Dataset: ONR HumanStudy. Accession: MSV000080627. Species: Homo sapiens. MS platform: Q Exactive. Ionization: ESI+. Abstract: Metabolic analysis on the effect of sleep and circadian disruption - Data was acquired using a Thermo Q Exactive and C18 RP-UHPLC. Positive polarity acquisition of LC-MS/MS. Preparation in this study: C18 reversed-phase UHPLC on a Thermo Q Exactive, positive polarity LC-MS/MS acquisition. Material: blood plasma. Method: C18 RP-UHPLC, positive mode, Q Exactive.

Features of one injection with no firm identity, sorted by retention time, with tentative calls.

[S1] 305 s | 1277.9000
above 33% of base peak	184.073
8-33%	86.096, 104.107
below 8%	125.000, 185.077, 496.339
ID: Fragments with one fitting formula: 104.107 C5H14NO+, 86.096 C5H12N+. Commonly read as 104.107 (choline), though other structures fit. Formula: undetermined. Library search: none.

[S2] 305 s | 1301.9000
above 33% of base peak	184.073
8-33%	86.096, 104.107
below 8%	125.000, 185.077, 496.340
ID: Fragments with one fitting formula: 104.107 C5H14NO+, 86.096 C5H12N+. Commonly read as 104.107 (choline), though other structures fit. Formula: undetermined. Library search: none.

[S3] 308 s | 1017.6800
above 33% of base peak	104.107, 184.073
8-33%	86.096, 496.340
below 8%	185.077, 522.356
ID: Fragments with one fitting formula: 104.107 C5H14NO+, 86.096 C5H12N+. Commonly read as 104.107 (choline), though other structures fit. Formula: undetermined. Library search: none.

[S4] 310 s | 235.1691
above 33% of base peak	235.169 [C15H23O2+ (precursor)]
8-33%	57.070 [C4H9+], 172.977, 179.107 [C11H15O2+ loss of C4H8]
below 8%	69.071, 81.071 [C6H9+], 83.930, 93.070, 95.087 [C7H11+], 102.056, 109.102 [C8H13+], 121.102 [C9H13+], 123.044, 125.966, 126.973, 131.953, 137.134, 149.961, 154.968, 170.985, 180.113, 183.914, 190.991, 195.996, 201.924, 213.922
ID: Ion C15H23O2+, likely [M+H]+ of C15H22O2; structure open. (p = 0.84).
Chance of each structure for C15H22O2 [M+H]+: Petasol, C=C(C)C1CC2(C)C(=CC1=O)CCC(O)C2C, p=0.37 | 3,5-Ditert-butyl-4-hydroxybenzaldehyde, CC(C)(C)c1cc(C=O)cc(C(C)(C)C)c1O, p=0.11 | something else, p=0.52

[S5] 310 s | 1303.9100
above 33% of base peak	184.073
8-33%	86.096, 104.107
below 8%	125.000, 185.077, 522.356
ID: Fragments with one fitting formula: 104.107 C5H14NO+, 86.096 C5H12N+. Commonly read as 104.107 (choline), though other structures fit. Formula: undetermined. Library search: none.

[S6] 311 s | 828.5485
above 33% of base peak	86.096 [C5H12N+], 146.982 [C2H5NaO4P+], 184.073
8-33%	104.107 [C5H14NO+], 645.484, 646.490
below 8%	57.070 [C4H9+], 67.054 [C5H7+], 69.071, 71.074, 71.086 [C5H11+], 79.055, 81.070 [C6H9+], 87.101, 91.054 [C7H7+], 93.071 [C7H9+], 95.085 [C7H11+], 109.102 [C8H13+], 125.001, 647.508, 769.478 [C43H71NaO8P+ loss of C3H9N]
ID: Ion C46H80NNaO8P+, likely [M+Na]+ of C46H80NO8P; structure open. (p = 0.83)

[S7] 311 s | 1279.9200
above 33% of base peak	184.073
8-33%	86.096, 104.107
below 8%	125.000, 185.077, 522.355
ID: Fragments with one fitting formula: 104.107 C5H14NO+, 86.096 C5H12N+. Commonly read as 104.107 (choline), though other structures fit. Formula: undetermined. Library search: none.

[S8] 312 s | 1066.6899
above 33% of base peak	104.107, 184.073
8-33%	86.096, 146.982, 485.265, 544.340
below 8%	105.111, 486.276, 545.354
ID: Tentative composition C52H104N2NaO14P2+. What was isolated is the M+1 isotope of that ion. (p = 0.89)

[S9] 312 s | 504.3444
above 33% of base peak	104.107 [C5H14NO+], 445.269 [C21H43NaO6P+ loss of C3H9N]
8-33%	86.096 [C5H12N+], 146.982 [C2H5NaO4P+], 184.076, 365.304, 446.272, 504.343 [C24H52NNaO6P+ (precursor)]
below 8%	62.061 [C2H8NO+], 81.071 [C6H9+], 95.086 [C7H11+], 105.112, 265.274, 444.259
ID: A weak lead: LPC O-16:0, C24H52NO6P, [M+Na]+. (p = 0.61)

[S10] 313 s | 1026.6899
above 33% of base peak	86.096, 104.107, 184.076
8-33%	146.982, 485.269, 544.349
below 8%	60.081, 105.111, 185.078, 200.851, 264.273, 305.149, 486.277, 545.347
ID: Fragments with one fitting formula: 104.107 C5H14NO+, 86.096 C5H12N+. Commonly read as 104.107 (choline), though other structures fit. Formula: undetermined. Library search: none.

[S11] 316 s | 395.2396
above 33% of base peak	349.235 [C19H34NaO4+ loss of CH2O2], 395.240 [C20H36NaO6+ (precursor)]
8-33%	184.073 [C9H12O4+•], 303.228 [C18H32NaO2+ loss of C2H4O4], 350.238
below 8%	95.086 [C7H11+], 109.102 [C8H13+], 119.086 [C9H11+], 304.236, 349.194, 350.347, 379.312
ID: Tentative composition C20H36NaO6+. A better scan would help confirm this. (p = 0.72)

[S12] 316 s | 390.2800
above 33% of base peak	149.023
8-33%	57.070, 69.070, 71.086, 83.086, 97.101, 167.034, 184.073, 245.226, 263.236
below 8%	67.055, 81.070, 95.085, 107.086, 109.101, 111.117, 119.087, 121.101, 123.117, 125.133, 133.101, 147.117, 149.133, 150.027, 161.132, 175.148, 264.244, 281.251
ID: Fragments with one fitting formula: 111.117 C8H15+, 109.101 C8H13+, 97.101 C7H13+, 95.085 C7H11+, 83.086 C6H11+, 81.070 C6H9+, 71.086 C5H11+, 69.070 C5H9+, 57.070 C4H9+. Formula: undetermined. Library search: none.

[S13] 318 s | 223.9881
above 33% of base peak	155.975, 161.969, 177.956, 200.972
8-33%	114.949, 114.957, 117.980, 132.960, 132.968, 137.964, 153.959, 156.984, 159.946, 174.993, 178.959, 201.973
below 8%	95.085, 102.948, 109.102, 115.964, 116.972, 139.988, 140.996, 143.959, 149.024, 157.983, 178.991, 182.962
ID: Likely inorganic or metal-containing ion. (p = 0.80)

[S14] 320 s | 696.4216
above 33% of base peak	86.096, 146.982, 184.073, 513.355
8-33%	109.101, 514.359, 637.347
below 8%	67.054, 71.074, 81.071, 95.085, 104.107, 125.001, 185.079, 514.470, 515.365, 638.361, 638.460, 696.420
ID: Precursor loses C3H9N to 637.347. Fragments with one fitting formula: 109.101 C8H13+, 95.085 C7H11+, 86.096 C5H12N+, 67.054 C5H7+. Formula: undetermined. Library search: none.

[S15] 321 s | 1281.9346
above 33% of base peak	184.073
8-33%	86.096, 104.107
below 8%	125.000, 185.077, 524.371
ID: Fragments with one fitting formula: 104.107 C5H14NO+, 86.096 C5H12N+. Commonly read as 104.107 (choline), though other structures fit. Formula: undetermined. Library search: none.
